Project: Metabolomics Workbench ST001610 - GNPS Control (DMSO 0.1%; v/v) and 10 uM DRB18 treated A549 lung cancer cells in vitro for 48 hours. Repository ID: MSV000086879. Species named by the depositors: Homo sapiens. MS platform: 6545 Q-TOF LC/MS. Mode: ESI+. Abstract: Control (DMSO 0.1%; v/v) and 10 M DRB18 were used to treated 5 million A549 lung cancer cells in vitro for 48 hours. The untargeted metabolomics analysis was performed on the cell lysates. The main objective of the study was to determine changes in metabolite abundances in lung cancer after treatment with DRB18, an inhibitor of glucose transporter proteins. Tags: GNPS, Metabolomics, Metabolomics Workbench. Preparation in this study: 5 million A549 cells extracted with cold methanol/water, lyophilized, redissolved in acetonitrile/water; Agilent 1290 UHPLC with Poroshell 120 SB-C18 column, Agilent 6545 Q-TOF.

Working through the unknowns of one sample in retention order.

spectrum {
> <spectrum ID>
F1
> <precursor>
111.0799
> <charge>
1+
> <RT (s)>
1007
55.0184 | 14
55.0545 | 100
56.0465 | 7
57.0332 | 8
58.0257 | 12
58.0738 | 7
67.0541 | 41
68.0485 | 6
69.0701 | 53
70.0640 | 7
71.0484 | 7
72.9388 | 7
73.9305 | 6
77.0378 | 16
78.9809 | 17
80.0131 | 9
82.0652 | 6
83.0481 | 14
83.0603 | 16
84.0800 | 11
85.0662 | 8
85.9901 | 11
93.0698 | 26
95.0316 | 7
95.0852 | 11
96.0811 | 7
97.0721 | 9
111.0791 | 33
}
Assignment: Precursor loses H2O to 93.0698, C2H4 to 83.0481. Fragments with one fitting formula: 95.0852 C7H11+, 93.0698 C7H9+, 83.0603 C4H7N2+, 82.0652 C5H8N+, 70.0640 C4H8N+, 69.0701 C5H9+, 67.0541 C5H7+, 57.0332 C3H5O+, 55.0545 C4H7+, 55.0184 C3H3O+. Formula: undetermined. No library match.

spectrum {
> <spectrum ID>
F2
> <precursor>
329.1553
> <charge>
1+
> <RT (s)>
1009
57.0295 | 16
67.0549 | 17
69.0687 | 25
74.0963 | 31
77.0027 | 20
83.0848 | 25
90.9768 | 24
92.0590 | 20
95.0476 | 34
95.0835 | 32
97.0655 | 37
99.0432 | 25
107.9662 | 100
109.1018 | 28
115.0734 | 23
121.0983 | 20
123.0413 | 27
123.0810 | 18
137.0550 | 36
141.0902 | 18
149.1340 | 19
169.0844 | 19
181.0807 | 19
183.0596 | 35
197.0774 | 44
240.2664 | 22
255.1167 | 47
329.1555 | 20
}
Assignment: Fragments with one fitting formula: 123.0810 C8H11O+, 109.1018 C8H13+, 97.0655 C6H9O+, 83.0848 C6H11+, 74.0963 C4H12N+, 67.0549 C5H7+. Formula: undetermined. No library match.

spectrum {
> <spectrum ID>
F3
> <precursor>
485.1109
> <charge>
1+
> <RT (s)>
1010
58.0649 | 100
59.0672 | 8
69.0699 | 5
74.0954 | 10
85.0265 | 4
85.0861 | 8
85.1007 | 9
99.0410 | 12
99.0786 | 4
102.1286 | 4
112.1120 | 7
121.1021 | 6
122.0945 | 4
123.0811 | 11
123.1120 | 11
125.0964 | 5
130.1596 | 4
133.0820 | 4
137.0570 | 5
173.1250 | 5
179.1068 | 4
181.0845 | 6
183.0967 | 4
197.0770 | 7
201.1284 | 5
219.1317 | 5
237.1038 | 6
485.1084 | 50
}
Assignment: Fragments with one fitting formula: 125.0964 C8H13O+, 123.0811 C8H11O+, 112.1120 C7H14N+, 85.1007 C6H13+, 74.0954 C4H12N+, 58.0649 C3H8N+. Formula: undetermined. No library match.

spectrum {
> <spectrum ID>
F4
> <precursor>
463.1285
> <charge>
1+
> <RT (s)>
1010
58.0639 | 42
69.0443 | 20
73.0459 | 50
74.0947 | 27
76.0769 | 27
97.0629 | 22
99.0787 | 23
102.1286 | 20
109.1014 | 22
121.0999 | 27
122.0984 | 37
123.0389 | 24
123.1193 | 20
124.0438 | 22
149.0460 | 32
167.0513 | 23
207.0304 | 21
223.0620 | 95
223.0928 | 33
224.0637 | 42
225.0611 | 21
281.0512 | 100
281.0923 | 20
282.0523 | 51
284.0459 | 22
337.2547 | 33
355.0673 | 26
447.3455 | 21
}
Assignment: Fragments with one fitting formula: 109.1014 C8H13+, 102.1286 C6H16N+, 69.0443 C3H5N2+. Formula: undetermined. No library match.

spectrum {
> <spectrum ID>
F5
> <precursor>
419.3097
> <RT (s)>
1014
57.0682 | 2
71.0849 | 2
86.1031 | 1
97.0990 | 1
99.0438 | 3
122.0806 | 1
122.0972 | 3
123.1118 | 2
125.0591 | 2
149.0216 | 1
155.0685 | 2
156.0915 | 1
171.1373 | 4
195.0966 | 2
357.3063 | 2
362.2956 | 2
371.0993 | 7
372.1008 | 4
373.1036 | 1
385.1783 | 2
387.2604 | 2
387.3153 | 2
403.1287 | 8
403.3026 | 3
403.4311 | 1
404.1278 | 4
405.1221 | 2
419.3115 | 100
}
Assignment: Fragments with one fitting formula: 122.0972 C8H12N+, 122.0806 C4H12NO3+, 71.0849 C5H11+. Formula: undetermined. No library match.

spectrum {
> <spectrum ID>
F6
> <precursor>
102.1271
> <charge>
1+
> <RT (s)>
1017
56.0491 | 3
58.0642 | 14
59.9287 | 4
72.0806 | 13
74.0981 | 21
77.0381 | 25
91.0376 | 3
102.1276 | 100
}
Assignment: Ion C6H16N+, likely [M+H]+ of C6H15N; structure open.

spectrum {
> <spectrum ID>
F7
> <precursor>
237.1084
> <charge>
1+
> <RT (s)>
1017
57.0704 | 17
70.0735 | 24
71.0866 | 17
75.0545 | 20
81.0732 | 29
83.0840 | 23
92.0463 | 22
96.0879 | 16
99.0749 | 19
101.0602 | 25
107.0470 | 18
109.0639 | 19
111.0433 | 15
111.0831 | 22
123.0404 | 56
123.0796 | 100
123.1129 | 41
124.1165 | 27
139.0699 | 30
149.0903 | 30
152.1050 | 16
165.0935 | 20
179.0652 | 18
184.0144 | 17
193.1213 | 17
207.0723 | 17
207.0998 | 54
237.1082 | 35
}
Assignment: Precursor loses C2H8NO4P to 96.0879, C6H10O5 to 75.0545. Fragments with one fitting formula: 101.0602 C5H9O2+, 75.0545 C2H7N2O+, 57.0704 C4H9+. Formula: undetermined. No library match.

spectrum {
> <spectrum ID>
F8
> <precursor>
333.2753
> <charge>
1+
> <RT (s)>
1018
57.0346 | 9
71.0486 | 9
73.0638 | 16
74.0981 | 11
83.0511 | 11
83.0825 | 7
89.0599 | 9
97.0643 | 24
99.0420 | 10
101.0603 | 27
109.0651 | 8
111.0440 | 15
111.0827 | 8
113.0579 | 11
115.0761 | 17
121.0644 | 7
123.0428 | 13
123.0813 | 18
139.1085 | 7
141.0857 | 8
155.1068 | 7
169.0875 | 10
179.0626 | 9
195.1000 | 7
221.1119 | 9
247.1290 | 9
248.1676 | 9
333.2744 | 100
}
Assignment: Fragments with one fitting formula: 155.1068 C9H15O2+, 123.0813 C8H11O+, 115.0761 C6H11O2+, 109.0651 C7H9O+, 101.0603 C5H9O2+, 89.0599 C4H9O2+. Formula: undetermined. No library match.

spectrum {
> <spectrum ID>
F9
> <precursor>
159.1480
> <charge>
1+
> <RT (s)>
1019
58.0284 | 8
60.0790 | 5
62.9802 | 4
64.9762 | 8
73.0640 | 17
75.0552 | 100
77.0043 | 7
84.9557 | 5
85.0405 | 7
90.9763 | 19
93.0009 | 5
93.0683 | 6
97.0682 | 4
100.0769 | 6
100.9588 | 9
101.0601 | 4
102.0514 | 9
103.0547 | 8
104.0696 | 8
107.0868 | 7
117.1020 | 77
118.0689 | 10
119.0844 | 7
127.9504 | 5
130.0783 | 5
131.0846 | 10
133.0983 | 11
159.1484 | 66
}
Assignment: Fragments with one fitting formula: 117.1020 C5H13N2O+, 75.0552 C2H7N2O+, 58.0284 C2H4NO+. Formula: undetermined. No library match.

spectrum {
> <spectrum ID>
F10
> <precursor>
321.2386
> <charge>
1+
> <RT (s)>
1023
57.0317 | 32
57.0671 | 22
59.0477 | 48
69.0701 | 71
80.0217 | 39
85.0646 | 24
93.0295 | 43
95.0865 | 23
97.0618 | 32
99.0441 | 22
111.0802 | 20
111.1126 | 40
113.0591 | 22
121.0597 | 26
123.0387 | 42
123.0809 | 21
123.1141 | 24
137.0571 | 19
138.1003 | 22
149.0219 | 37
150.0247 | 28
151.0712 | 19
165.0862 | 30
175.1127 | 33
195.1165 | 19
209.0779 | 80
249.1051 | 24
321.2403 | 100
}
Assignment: Fragments with one fitting formula: 69.0701 C5H9+. Formula: undetermined. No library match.

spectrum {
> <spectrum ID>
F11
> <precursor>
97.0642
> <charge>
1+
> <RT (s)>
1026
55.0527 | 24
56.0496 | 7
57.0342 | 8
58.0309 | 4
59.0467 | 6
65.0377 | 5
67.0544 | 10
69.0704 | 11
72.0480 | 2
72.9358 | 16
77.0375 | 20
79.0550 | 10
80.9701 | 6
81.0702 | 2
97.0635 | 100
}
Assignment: Precursor loses CH2O to 67.0544, CH4O to 65.0377, C2H2O to 55.0527. Fragments with one fitting formula: 81.0702 C6H9+, 79.0550 C6H7+, 69.0704 C5H9+, 67.0544 C5H7+, 65.0377 C5H5+, 57.0342 C3H5O+, 56.0496 C3H6N+. Formula: undetermined. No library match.

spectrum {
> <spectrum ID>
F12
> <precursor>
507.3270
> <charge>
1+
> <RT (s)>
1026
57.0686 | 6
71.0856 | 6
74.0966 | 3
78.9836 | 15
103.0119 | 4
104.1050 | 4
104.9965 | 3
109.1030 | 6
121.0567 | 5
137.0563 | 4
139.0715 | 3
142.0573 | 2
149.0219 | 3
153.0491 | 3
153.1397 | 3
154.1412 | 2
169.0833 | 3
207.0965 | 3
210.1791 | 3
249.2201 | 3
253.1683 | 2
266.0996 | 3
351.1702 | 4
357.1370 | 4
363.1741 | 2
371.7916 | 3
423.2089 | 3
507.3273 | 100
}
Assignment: Fragments with one fitting formula: 74.0966 C4H12N+, 71.0856 C5H11+. Formula: undetermined. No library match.

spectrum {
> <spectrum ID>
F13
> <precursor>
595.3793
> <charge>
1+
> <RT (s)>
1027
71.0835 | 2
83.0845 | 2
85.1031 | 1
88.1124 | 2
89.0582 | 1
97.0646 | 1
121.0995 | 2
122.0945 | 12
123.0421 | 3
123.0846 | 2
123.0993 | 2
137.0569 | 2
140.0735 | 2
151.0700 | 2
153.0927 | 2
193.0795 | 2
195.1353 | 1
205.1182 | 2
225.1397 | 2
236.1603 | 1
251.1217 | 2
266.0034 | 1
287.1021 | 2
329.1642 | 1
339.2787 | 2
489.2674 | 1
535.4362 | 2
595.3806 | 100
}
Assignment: Fragments with one fitting formula: 88.1124 C5H14N+, 83.0845 C6H11+. Formula: undetermined. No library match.

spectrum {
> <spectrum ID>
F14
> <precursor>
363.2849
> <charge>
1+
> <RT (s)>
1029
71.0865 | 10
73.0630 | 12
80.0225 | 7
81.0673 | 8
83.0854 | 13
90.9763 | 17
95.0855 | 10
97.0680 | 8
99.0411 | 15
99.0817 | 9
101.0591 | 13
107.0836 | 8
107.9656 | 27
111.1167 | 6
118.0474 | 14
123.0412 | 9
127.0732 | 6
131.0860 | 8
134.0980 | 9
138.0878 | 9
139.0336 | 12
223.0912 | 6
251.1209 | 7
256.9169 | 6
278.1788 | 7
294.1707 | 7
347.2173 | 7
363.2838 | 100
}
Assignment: Fragments with one fitting formula: 131.0860 C10H11+, 111.1167 C8H15+, 95.0855 C7H11+, 83.0854 C6H11+. Formula: undetermined. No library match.

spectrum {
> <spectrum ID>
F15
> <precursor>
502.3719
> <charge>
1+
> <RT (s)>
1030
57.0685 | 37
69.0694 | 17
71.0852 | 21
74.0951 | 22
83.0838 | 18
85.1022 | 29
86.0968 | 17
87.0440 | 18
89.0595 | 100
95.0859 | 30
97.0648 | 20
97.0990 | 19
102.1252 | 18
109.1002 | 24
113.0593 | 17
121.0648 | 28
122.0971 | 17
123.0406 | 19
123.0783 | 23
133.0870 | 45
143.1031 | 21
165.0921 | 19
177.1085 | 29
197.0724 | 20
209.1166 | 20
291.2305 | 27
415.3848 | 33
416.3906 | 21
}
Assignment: Fragments with one fitting formula: 122.0971 C8H12N+, 95.0859 C7H11+, 89.0595 C4H9O2+, 87.0440 C4H7O2+, 86.0968 C5H12N+, 71.0852 C5H11+, 69.0694 C5H9+. Formula: undetermined. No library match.

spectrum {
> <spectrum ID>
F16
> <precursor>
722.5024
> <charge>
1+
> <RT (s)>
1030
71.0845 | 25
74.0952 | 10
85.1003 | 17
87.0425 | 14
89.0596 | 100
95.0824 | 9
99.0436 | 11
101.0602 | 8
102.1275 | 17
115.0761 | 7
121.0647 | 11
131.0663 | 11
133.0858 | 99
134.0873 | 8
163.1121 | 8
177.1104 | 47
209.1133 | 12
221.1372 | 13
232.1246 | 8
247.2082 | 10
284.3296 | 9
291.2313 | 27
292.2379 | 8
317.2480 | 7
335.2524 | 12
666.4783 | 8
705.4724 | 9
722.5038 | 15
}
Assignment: Ion C37H72NO12+, likely [M+NH4]+ of C37H68O12; structure open.
Candidates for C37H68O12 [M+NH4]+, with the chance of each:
  CCCCCCCCCc1ccc(OCCOCCOCCOCCOCCOCCOCCOCCOCCOCCOCCO)cc1 (0.44)
  something else (0.56)
Peak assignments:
  71.0845 C5H11+
  85.1003 C6H13+
  89.0596 C4H9O2+
  99.0436 C5H7O2+
  101.0602 C5H9O2+
  115.0761 C6H11O2+
  121.0647 C8H9O+
  133.0858 C6H13O3+
  163.1121 C11H15O+
  221.1372 C10H21O5+
  284.3296 C19H42N+
  291.2313 C19H31O2+
  317.2480 C21H33O2+
  666.4783 C34H68NO11+ loss of C3H4O
  722.5038 C37H72NO12+ (precursor)

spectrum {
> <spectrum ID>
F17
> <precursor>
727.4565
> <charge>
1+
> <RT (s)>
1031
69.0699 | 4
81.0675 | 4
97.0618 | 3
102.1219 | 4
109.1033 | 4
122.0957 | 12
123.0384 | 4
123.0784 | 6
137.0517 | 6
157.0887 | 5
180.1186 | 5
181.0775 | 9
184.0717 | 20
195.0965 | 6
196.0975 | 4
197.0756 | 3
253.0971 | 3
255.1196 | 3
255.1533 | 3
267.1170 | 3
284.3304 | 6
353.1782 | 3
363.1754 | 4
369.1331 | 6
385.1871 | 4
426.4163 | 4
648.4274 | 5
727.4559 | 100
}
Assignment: Fragments with one fitting formula: 122.0957 C8H12N+, 69.0699 C5H9+. Formula: undetermined. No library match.

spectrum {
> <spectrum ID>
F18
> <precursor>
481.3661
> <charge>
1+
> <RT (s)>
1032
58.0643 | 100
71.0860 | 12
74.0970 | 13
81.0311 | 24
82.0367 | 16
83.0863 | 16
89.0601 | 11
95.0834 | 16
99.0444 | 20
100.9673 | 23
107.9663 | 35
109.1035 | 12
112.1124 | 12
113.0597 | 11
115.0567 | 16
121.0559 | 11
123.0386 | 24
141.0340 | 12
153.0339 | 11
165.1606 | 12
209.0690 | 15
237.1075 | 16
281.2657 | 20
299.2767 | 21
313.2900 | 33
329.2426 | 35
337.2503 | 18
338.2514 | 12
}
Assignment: Fragments with one fitting formula: 112.1124 C7H14N+, 99.0444 C5H7O2+, 89.0601 C4H9O2+, 83.0863 C6H11+, 74.0970 C4H12N+, 71.0860 C5H11+, 58.0643 C3H8N+. Formula: undetermined. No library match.

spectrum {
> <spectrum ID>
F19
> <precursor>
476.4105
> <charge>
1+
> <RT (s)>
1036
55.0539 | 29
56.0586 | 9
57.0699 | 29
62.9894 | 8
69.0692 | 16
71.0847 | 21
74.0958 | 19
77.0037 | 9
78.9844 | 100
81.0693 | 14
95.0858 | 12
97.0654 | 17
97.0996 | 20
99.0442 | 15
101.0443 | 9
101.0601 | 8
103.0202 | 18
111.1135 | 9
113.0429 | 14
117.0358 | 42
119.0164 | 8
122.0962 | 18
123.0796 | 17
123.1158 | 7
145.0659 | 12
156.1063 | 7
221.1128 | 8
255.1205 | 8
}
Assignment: Fragments with one fitting formula: 123.1158 C9H15+, 122.0962 C8H12N+, 101.0601 C5H9O2+, 99.0442 C5H7O2+, 97.0654 C6H9O+, 95.0858 C7H11+, 81.0693 C6H9+, 74.0958 C4H12N+, 71.0847 C5H11+, 69.0692 C5H9+, 57.0699 C4H9+, 55.0539 C4H7+. Formula: undetermined. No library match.
